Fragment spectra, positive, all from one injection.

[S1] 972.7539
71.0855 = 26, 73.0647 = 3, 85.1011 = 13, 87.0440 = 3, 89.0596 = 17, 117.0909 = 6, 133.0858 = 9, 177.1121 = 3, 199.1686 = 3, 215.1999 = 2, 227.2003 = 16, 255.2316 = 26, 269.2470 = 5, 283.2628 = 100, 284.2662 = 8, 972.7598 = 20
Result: By mass alone: 133.0858 C6H13O3+, 117.0909 C6H13O2+, 89.0596 C4H9O2+, 85.1011 C6H13+, 71.0855 C5H11+. No confident formula. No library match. tR 620 s.

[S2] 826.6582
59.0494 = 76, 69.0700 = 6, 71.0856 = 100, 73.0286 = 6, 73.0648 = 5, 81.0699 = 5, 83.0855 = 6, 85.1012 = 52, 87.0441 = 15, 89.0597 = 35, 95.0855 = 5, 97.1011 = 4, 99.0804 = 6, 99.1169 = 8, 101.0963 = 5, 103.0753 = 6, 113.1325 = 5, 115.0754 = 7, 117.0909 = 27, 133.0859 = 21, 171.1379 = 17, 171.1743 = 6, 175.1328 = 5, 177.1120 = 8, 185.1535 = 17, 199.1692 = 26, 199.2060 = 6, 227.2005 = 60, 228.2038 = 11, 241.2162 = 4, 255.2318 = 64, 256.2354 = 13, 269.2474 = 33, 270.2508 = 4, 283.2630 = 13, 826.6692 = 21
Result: By mass alone: 117.0909 C6H13O2+, 89.0597 C4H9O2+, 85.1012 C6H13+, 71.0856 C5H11+, 59.0494 C3H7O+. No confident formula. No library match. tR 616 s.

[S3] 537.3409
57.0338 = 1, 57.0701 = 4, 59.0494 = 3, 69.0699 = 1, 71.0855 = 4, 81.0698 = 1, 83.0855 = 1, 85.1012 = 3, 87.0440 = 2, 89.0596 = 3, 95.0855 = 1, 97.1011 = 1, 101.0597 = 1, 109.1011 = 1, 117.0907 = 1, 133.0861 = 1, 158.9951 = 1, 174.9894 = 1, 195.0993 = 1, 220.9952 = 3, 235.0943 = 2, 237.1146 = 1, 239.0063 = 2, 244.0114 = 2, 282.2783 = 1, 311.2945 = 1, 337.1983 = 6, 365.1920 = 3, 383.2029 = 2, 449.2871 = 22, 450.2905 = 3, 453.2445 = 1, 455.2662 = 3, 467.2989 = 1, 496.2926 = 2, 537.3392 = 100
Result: Main product ions: 449.2871 C24H42NaO6+, 337.1983 C17H30NaO5+, 71.0855 C5H11+, 57.0701 C4H9+. [M+Na]+ of C28H50O8; best candidate, uncertain: Butyryl trihexyl citrate, CCCCCCOC(=O)CC(CC(=O)OCCCCCC)(OC(=O)CCC)C(=O)OCCCCCC. Estimated probability 0.64. tR 573 s.
Ranked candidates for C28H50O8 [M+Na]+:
  Butyryl trihexyl citrate, CCCCCCOC(=O)CC(CC(=O)OCCCCCC)(OC(=O)CCC)C(=O)OCCCCCC (0.64)
  something else (0.36)

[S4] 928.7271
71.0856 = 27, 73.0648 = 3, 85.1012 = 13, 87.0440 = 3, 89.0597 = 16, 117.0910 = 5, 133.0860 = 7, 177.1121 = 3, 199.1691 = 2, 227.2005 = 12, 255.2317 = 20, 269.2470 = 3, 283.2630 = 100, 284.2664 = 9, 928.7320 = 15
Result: By mass alone: 133.0860 C6H13O3+, 89.0597 C4H9O2+, 85.1012 C6H13+, 71.0856 C5H11+. No confident formula. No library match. tR 622 s.

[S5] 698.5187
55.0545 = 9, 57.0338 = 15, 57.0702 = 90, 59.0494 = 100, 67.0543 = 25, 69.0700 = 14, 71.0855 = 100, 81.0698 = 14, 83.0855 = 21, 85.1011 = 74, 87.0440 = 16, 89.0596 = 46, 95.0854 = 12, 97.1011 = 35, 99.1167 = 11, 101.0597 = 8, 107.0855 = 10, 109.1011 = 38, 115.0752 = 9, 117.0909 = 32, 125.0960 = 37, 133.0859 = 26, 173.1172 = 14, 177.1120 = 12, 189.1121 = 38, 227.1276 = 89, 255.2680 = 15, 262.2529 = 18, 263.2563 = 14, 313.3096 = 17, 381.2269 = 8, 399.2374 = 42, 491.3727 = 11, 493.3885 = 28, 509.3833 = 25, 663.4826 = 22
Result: Precursor loses H2O + NH3 to 663.4826. Tentative composition C39H72NO9+. tR 570 s.

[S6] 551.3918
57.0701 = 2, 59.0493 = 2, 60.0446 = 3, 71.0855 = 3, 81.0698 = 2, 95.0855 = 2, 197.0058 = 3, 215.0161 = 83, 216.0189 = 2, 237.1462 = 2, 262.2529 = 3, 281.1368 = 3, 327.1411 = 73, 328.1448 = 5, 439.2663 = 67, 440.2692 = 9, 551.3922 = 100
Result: Peaks explained: 327.1411 C14H24NaO7+, 215.0161 C6H8NaO7+. C30H56NaO7+; most likely C30H56O7 as [M+Na]+. No structure assigned. Estimated probability 0.83. tR 604 s.
Ranked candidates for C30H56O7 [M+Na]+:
  tris(2-ethylhexyl) 2-hydroxypropane-1,2,3-tricarboxylate, CCCCC(CC)COC(=O)CC(O)(CC(=O)OCC(CC)CCCC)C(=O)OCC(CC)CCCC (0.10)
  trioctan-3-yl 2-hydroxypropane-1,2,3-tricarboxylate, CCCCCC(CC)OC(=O)CC(O)(CC(=O)OC(CC)CCCCC)C(=O)OC(CC)CCCCC (0.07)
  CC(C)(C)CC(C)(C)OC(=O)CC(O)(CC(=O)OC(C)(C)CC(C)(C)C)C(=O)OC(C)(C)CC(C)(C)C (0.06)
  trioctan-4-yl 2-hydroxypropane-1,2,3-tricarboxylate, CCCCC(CCC)OC(=O)CC(O)(CC(=O)OC(CCC)CCCC)C(=O)OC(CCC)CCCC (0.05)
  trioctan-2-yl 2-hydroxypropane-1,2,3-tricarboxylate, CCCCCCC(C)OC(=O)CC(O)(CC(=O)OC(C)CCCCCC)C(=O)OC(C)CCCCCC (0.04)
  something else (0.68)

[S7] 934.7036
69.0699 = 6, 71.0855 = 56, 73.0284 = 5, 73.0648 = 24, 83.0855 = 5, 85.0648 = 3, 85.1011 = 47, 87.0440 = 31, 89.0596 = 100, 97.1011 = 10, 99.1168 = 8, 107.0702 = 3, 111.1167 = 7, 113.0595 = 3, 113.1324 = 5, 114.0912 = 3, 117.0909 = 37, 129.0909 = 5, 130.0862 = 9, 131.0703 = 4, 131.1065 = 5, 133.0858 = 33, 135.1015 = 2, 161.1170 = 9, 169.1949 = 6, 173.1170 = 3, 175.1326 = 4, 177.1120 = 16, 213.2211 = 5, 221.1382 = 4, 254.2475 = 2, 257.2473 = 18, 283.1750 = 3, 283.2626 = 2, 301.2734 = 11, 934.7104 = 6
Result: C47H100NO16+; most likely C47H96O16 as [M+NH4]+. No structure assigned. Estimated probability 0.79. tR 499 s.

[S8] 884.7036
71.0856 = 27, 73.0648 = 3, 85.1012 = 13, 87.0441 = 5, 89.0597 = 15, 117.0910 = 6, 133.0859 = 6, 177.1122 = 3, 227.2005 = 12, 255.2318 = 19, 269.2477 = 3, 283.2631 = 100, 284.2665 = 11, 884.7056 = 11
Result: By mass alone: 133.0859 C6H13O3+, 117.0910 C6H13O2+, 89.0597 C4H9O2+, 85.1012 C6H13+, 71.0856 C5H11+. No confident formula. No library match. tR 625 s.

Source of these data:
Source given for the study: built environment
Acquired on: Q Exactive
Sample: extract: 50% ethanol; method: C18 positive ESI Q Exactive Plus; material: metal surface swab; setting: office building; surface location: microwave handle
Study: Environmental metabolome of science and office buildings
